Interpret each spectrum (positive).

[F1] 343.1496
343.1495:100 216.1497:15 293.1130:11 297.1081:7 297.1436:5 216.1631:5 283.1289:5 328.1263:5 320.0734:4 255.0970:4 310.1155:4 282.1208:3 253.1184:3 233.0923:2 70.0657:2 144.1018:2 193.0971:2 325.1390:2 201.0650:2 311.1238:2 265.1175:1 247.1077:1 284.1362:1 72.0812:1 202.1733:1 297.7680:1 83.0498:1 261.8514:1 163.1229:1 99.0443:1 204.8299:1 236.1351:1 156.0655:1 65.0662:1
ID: Ion C15H23N2O7+, likely [M+H]+ of C15H22N2O7; structure open. Class: Carboxylic acids and derivatives. A better scan would help confirm this. tR 1.2 min.
Assigned peaks: 343.1495 = precursor | 328.1263 = C14H20N2O7+• | 311.1238 = C14H19N2O6+ loss of CH4O | 297.1081 = C13H17N2O6+ loss of C2H6O | 293.1130 = C14H17N2O5+ loss of CH6O2 | 283.1289 = C13H19N2O5+ loss of C2H4O2 | 282.1208 = C13H18N2O5+• | 253.1184 = C12H17N2O4+ loss of C3H6O3 | 247.1077 = C13H15N2O3+ loss of C2H8O4 | 233.0923 = C12H13N2O3+ | 193.0971 = C10H13N2O2+ | 163.1229 = C10H15N2+ | 156.0655 = C7H10NO3+ | 144.1018 = C7H14NO2+ | 99.0443 = C5H7O2+ | 83.0498 = C5H7O+ | 72.0812 = C4H10N+ | 70.0657 = C4H8N+

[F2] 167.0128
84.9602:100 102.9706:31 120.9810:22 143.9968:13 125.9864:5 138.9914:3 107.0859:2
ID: Likely inorganic or metal-containing ion. tR 1.3 min.

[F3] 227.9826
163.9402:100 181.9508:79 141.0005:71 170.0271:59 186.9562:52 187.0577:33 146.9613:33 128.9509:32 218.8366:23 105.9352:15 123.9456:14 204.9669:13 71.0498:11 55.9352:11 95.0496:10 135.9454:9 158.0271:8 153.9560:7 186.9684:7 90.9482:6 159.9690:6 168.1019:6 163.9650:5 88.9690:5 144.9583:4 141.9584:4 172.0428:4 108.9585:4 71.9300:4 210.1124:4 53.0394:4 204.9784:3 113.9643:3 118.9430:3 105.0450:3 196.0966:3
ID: Likely inorganic or metal-containing ion. tR 1.3 min.

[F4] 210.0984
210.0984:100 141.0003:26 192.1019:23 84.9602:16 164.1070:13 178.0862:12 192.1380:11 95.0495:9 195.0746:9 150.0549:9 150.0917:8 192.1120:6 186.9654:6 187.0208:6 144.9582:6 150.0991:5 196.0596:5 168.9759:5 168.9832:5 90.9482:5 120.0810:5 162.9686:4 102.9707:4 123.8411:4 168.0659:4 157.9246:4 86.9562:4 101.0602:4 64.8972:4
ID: Ion formula probably C8H12N5O2+. The call may need more than this one scan. tR 1.3 min.

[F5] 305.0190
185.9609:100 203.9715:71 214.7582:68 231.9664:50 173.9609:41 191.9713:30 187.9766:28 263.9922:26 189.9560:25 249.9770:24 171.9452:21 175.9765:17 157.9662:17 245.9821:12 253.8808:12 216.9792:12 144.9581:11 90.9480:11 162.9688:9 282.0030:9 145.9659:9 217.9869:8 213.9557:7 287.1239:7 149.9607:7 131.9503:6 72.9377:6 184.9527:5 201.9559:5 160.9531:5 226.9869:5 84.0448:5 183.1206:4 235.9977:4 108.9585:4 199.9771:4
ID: Likely inorganic or metal-containing ion. tR 1.3 min.

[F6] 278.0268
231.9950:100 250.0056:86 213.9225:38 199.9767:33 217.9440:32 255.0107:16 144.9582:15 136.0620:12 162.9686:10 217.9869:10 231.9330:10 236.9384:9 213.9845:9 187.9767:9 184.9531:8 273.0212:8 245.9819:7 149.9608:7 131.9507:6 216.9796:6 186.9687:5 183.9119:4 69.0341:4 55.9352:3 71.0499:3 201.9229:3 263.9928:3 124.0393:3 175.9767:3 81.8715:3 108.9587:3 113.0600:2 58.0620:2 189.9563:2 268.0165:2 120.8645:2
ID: Likely inorganic or metal-containing ion. tR 1.3 min.

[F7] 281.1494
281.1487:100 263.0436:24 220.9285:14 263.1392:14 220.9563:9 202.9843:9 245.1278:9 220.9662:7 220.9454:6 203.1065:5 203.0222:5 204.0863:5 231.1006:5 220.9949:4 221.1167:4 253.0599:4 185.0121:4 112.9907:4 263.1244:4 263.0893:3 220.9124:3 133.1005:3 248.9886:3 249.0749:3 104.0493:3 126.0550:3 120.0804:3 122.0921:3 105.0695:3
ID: Ion formula probably C14H21N2O4+. The call may need more than this one scan. tR 1.3 min.

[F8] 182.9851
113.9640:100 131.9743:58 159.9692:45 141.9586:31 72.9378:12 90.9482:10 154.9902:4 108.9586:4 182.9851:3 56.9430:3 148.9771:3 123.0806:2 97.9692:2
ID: Likely inorganic or metal-containing ion. tR 1.4 min.

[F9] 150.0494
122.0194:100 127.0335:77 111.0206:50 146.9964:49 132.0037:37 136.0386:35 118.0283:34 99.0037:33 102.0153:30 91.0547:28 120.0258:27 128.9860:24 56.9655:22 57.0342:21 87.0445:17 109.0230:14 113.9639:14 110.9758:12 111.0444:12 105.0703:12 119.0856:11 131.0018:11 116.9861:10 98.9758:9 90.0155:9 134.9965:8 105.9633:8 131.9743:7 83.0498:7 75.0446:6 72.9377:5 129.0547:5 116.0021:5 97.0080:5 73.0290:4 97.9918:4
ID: Neutral losses: C2H4 to 122.0194. Fragments with one fitting formula: 105.0703 C8H9+, 91.0547 C7H7+. Possible markers: 91.0547 (benzyl or tropylium). tR 1.4 min.

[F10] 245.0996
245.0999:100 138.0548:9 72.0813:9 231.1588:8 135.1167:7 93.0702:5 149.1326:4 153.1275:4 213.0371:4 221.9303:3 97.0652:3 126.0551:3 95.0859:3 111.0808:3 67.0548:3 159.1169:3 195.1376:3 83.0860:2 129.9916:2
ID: Ion formula probably C9H18NaO6+. The call may need more than this one scan. tR 1.4 min.

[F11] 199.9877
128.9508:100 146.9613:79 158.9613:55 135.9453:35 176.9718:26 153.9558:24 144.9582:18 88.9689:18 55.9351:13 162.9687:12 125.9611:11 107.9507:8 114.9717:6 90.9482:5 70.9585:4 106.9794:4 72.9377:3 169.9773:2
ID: Likely inorganic or metal-containing ion. tR 1.4 min.

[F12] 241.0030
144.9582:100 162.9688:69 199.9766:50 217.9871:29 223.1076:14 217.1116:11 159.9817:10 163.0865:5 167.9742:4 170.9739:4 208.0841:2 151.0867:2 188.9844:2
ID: Likely inorganic or metal-containing ion. tR 1.5 min.

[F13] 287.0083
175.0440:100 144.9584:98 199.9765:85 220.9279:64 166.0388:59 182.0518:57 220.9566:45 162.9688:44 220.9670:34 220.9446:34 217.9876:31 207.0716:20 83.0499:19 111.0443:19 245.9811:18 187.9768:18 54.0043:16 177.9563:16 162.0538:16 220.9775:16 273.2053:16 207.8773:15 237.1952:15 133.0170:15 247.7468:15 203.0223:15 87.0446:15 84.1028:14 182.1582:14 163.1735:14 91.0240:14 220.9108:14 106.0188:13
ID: Fragments with one fitting formula: 111.0443 C6H7O2+, 87.0446 C4H7O2+. tR 1.5 min.

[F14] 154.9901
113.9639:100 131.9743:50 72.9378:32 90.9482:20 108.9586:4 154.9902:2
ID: Likely inorganic or metal-containing ion. tR 1.5 min.

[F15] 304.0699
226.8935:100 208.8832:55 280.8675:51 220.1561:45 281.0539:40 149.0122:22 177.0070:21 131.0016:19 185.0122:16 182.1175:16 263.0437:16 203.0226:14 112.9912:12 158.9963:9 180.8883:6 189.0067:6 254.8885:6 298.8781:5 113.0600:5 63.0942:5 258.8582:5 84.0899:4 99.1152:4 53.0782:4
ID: Likely metal adduct ion. tR 1.5 min.

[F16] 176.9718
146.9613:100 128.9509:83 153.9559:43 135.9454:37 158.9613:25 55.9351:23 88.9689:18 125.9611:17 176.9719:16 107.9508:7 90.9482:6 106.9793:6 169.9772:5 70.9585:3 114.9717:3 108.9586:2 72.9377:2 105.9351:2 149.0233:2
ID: Likely inorganic or metal-containing ion. tR 1.5 min.

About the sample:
Source given for the study: Synechococcus and Environmental
MS platform: Q-Exactive HF
Preparation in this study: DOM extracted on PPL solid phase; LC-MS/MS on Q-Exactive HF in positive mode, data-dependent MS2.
Method: Q-Exactive HF, positive mode, MS2
Study: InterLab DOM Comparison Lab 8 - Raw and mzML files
Tags: InterLab DOM Samples
